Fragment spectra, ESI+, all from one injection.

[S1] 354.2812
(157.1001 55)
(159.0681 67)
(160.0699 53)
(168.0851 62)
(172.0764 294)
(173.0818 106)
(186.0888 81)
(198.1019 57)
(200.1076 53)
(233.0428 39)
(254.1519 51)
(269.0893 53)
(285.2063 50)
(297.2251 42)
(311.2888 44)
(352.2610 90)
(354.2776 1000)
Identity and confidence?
Tentative composition C24H36NO+. A better scan would help confirm this. Retention time: 343 s.

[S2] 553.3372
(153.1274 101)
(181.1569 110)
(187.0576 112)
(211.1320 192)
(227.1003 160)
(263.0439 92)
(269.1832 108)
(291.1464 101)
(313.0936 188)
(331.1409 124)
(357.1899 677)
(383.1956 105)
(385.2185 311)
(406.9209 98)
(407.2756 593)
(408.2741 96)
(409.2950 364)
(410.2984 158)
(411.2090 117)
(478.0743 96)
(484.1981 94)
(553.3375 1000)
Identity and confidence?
Mass differences fit C6H10O4 to 407.2756. By mass alone: 153.1274 C10H17O+. No formula scored well. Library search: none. Retention time: 340 s.

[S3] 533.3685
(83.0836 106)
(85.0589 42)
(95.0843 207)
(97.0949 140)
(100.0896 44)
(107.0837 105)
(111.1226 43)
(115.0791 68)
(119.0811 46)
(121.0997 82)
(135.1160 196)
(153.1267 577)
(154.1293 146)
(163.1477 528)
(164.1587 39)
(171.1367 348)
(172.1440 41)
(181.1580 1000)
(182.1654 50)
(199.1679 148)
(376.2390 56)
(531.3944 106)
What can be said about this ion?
Tentative composition C28H53O9+. A better scan would help confirm this. Confidence 0.51. Retention time: 348 s.
Candidates for C28H52O9 [M+H]+, with the chance of each: CCCCCCCCCC(CC(=O)OC(CCCCCCC)CC(=O)O)OC1OC(C)C(O)C(O)C1O 0.12; CCCCCCCCCC(CC(=O)O)OC(=O)CC(CCCCCCC)OC1OC(C)C(O)C(O)C1O 0.08; not listed 0.80
Peaks: 95.0843 C7H11+; 135.1160 C10H15+; 153.1267 C10H17O+; 163.1477 C12H19+; 171.1367 C10H19O2+; 181.1580 C12H21O+; 199.1679 C12H23O2+

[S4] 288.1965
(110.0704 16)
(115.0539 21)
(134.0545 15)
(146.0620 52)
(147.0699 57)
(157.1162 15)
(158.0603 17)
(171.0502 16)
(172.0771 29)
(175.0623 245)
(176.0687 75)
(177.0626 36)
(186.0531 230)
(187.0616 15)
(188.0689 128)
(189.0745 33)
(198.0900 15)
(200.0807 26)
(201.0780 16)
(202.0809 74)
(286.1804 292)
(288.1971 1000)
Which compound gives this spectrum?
By mass alone: 115.0539 C9H7+. No formula scored well. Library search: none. Retention time: 357 s.

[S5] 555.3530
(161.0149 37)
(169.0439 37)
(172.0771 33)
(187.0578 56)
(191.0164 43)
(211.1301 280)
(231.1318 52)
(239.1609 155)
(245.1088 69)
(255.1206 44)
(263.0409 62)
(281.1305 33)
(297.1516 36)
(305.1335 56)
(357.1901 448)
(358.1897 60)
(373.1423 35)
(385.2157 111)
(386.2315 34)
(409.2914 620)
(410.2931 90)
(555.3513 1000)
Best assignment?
[M+Na]+ of C28H52O9; a weak lead is CCCCCCCCCC(CC(=O)O)OC(=O)CC(CCCCCCC)OC1OC(C)C(O)C(O)C1O or something close to it. Class: Fatty Acyls. Confidence 0.51. Retention time: 353 s.
Candidates for C28H52O9 [M+Na]+, with the chance of each: CCCCCCCCCC(CC(=O)O)OC(=O)CC(CCCCCCC)OC1OC(C)C(O)C(O)C1O 0.33; CCCCCCCCCC(CC(=O)OC(CCCCCCC)CC(=O)O)OC1OC(C)C(O)C(O)C1O 0.13; not listed 0.54
Peaks: 187.0578 C6H12NaO5+; 191.0164 C4H8NaO7+; 211.1301 C10H20NaO3+; 239.1609 C12H24NaO3+; 297.1516 C12H25O8+; 357.1901 C18H29O7+; 409.2914 C22H42NaO5+; 555.3513 precursor

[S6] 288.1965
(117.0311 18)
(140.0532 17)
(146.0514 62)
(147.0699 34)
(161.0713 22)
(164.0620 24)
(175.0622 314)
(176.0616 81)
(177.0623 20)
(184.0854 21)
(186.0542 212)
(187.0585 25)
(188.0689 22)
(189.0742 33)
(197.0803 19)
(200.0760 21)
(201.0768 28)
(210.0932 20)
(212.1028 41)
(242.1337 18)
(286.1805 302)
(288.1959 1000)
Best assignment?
Composition C18H26NO2+; not identified further. A better scan would help confirm this. Retention time: 369 s.

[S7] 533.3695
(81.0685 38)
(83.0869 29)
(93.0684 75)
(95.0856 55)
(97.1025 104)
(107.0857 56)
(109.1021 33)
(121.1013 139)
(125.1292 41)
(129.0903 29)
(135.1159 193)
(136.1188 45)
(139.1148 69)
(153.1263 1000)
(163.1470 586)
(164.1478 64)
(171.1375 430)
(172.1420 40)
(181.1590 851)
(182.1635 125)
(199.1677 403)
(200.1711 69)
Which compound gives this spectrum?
Tentative composition C28H53O9+. A better scan would help confirm this. Confidence 0.75. Retention time: 353 s.
Peaks: 95.0856 C7H11+; 107.0857 C8H11+; 121.1013 C9H13+; 135.1159 C10H15+; 153.1263 C10H17O+; 163.1470 C12H19+; 171.1375 C10H19O2+; 181.1590 C12H21O+; 199.1677 C12H23O2+

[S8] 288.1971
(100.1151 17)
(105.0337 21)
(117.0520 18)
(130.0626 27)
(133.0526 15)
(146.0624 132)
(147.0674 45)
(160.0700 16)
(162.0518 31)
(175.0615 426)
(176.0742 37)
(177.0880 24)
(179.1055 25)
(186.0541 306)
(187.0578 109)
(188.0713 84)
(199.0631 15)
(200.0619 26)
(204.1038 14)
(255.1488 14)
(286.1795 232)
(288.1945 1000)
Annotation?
Tentative composition C18H26NO2+. A better scan would help confirm this. Retention time: 351 s.

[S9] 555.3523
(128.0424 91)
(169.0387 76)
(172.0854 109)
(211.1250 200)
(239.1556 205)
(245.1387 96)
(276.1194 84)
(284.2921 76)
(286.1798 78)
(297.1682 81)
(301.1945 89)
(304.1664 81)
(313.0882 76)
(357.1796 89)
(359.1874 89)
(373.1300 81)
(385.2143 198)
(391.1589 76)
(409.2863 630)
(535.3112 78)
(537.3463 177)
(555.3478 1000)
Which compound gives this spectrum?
Tentative composition C28H52NaO9+. A better scan would help confirm this. Retention time: 355 s.

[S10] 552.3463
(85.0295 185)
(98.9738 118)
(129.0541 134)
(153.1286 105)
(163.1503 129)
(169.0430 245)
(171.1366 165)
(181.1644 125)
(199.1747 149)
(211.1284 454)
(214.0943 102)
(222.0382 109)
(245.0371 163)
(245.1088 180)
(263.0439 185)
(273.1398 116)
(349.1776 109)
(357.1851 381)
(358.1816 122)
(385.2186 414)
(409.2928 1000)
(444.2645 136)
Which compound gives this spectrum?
No formula scored well. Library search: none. Retention time: 353 s.

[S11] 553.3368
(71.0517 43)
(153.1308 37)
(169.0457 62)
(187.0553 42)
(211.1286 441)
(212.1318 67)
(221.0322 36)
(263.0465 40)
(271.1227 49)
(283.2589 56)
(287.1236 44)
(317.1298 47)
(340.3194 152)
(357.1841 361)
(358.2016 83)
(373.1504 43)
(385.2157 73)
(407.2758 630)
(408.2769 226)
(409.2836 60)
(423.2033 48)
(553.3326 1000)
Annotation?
C28H50NaO9+; most likely C28H50O9 as [M+Na]+. No structure assigned. A better scan would help confirm this. Confidence 0.84. Retention time: 338 s.
Candidates for C28H50O9 [M+Na]+, with the chance of each: CCCCCCC=CCC(CC(=O)OC(CCCCCCC)CC(=O)O)OC1OC(C)C(O)C(O)C1O 0.16; CCCCCCCC=CC(CC(=O)O)OC(=O)CC(CCCCCCC)OC1OC(C)C(O)C(O)C1O (in silico) 0.08; not listed 0.76
Peaks: 169.0457 C6H10NaO4+; 211.1286 C10H20NaO3+; 407.2758 C22H40NaO5+; 553.3326 precursor

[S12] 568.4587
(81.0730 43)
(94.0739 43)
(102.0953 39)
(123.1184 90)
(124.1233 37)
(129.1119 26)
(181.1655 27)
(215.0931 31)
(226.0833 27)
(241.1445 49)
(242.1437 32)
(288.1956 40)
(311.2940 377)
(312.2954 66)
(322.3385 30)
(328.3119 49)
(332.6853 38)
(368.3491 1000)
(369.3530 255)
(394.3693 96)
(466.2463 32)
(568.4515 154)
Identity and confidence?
C33H62NO6+; most likely C33H61NO6 as [M+H]+. No structure assigned. A better scan would help confirm this. Confidence 0.76. Retention time: 341 s.
Candidates for C33H61NO6 [M+H]+, with the chance of each: CCCCCCCCCCCCCCCCCC(=O)OCCN1C(C)(C)CC(OC(=O)CCC(=O)O)CC1(C)C (in silico) 0.16; not listed 0.84
Peaks: 288.1956 C18H26NO2+; 311.2940 C20H39O2+; 368.3491 C23H46NO2+; 568.4515 precursor

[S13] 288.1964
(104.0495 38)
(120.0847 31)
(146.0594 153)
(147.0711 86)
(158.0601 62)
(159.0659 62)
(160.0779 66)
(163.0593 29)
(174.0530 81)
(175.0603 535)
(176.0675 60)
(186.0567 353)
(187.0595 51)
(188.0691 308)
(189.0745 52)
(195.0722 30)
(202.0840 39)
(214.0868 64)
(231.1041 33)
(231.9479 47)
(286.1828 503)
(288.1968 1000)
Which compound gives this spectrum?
Composition C18H26NO2+; not identified further. A better scan would help confirm this. Retention time: 341 s.

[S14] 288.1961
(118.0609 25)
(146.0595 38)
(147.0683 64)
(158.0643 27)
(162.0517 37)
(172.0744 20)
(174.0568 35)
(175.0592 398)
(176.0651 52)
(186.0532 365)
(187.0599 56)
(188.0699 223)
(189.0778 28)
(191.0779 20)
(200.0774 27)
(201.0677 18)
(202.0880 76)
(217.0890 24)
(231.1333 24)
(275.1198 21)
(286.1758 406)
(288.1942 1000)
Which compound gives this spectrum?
Composition C18H26NO2+; not identified further. A better scan would help confirm this. Retention time: 347 s.

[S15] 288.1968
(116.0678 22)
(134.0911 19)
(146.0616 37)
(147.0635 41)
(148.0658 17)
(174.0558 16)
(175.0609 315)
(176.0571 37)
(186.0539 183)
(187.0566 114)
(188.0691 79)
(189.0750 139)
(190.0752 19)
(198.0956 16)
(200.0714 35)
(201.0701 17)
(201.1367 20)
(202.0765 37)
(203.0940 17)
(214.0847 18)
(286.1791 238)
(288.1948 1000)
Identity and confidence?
Composition C18H26NO2+; not identified further. A better scan would help confirm this. Retention time: 349 s.

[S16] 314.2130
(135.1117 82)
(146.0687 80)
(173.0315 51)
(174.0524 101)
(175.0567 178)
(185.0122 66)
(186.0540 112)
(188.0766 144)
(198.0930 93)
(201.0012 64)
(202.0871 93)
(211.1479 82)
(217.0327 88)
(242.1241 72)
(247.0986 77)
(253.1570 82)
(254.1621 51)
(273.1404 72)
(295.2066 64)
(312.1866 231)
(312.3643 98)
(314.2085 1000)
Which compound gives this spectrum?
Composition C20H28NO2+; not identified further. A better scan would help confirm this. Retention time: 343 s.

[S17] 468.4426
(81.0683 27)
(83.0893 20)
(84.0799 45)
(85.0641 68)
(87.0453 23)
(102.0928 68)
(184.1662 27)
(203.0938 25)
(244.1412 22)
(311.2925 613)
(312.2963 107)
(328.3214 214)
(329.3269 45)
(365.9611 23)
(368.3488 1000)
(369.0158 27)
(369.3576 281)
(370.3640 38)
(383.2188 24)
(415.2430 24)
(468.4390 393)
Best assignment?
[M+H]+ of C29H57NO3; a weak lead is CCCCCCCCCCCCCCCCCC(=O)OCCN1C(C)(C)CC(O)CC1(C)C or something close to it. Class: Fatty Acyls. Confidence 0.61. Retention time: 336 s.
Candidates for C29H57NO3 [M+H]+, with the chance of each: CCCCCCCCCCCCCCCCCC(=O)OCCN1C(C)(C)CC(O)CC1(C)C 0.61; not listed 0.39
Peaks: 84.0799 C5H10N+; 85.0641 C5H9O+; 311.2925 C20H39O2+; 328.3214 C20H42NO2+; 368.3488 C23H46NO2+; 468.4390 precursor

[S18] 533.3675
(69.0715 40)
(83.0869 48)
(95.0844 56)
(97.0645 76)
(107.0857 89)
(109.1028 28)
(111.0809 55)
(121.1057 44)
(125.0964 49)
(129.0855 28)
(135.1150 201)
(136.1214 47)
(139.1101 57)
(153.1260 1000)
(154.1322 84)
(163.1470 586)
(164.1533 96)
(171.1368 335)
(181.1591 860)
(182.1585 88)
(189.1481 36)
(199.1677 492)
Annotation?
By mass alone: 163.1470 C12H19+, 111.0809 C7H11O+, 107.0857 C8H11+, 95.0844 C7H11+. No formula scored well. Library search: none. Retention time: 352 s.

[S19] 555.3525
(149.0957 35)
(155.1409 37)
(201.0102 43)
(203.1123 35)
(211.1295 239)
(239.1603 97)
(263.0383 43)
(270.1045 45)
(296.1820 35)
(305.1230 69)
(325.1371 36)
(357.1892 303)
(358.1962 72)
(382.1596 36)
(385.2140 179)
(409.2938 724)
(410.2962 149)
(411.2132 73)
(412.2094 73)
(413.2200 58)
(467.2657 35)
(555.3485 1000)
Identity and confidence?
[M+Na]+ of C28H52O9; a weak lead is CCCCCCCCCC(CC(=O)O)OC(=O)CC(CCCCCCC)OC1OC(C)C(O)C(O)C1O or something close to it. Class: Fatty Acyls. Confidence 0.51. Retention time: 347 s.
Candidates for C28H52O9 [M+Na]+, with the chance of each: CCCCCCCCCC(CC(=O)O)OC(=O)CC(CCCCCCC)OC1OC(C)C(O)C(O)C1O 0.33; CCCCCCCCCC(CC(=O)OC(CCCCCCC)CC(=O)O)OC1OC(C)C(O)C(O)C1O 0.13; not listed 0.54
Peaks: 149.0957 C10H13O+; 211.1295 C10H20NaO3+; 239.1603 C12H24NaO3+; 305.1230 C13H21O8+; 409.2938 C24H41O5+; 555.3485 precursor

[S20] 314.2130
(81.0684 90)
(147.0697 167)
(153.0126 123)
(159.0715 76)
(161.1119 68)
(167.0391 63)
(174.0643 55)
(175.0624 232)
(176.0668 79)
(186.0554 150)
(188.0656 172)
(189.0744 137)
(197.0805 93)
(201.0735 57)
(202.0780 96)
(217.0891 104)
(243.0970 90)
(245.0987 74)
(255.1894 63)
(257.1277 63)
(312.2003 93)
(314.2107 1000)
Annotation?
Tentative composition C20H28NO2+. Retention time: 359 s.

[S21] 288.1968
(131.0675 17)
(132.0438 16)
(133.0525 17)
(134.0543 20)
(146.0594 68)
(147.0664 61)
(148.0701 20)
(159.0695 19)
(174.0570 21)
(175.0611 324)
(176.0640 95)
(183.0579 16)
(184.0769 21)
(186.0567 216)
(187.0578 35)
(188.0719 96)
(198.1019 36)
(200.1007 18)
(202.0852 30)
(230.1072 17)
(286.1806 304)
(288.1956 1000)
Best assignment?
Composition C18H26NO2+; not identified further. A better scan would help confirm this. Retention time: 361 s.

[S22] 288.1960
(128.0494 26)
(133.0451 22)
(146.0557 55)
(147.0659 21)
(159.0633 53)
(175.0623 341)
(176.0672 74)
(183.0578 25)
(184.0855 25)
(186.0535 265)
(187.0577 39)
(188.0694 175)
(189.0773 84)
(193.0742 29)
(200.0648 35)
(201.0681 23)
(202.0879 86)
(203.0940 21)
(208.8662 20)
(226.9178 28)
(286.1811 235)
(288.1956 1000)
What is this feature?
Composition C18H26NO2+; not identified further. A better scan would help confirm this. Retention time: 338 s.

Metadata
Organism: Pseudomonas aeruginosa
Acquired on: microTOF LC
Strain: PA14
Genotype: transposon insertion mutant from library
Extract: ethyl acetate/methanol
Title: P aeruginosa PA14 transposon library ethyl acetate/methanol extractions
